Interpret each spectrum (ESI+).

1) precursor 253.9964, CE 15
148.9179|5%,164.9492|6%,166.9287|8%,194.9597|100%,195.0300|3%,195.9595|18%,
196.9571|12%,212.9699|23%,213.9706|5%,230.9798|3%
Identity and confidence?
Reads as inorganic or metal-containing ion. RT 12.9 min.

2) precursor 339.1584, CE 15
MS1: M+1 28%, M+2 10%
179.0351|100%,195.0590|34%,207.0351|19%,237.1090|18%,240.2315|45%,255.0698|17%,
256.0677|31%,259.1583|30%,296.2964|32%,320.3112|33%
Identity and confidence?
Not annotated. RT 13.1 min.

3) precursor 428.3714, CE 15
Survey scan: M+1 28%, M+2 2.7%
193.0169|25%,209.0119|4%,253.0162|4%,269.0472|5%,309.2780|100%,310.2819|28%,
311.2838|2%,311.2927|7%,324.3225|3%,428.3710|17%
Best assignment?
Tentatively CCCCCCCCC=CCCCCCCCC(=O)OCC[N+](C)(CCO)CCO or a related isomer (C25H50NO4, [M]+). RT 13.1 min.
Structure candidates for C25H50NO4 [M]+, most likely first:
  CCCCCCCCC=CCCCCCCCC(=O)OCC[N+](C)(CCO)CCO, p=56%
  other, p=44%
Assigned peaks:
  428.3710: C25H50NO4+ precursor
  311.2927: C20H39O2+ (C5H11NO2 lost)
  309.2780: C20H37O2+ (C5H13NO2 lost)

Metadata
Mass spectrometer: Waters SYNAPT G2-S
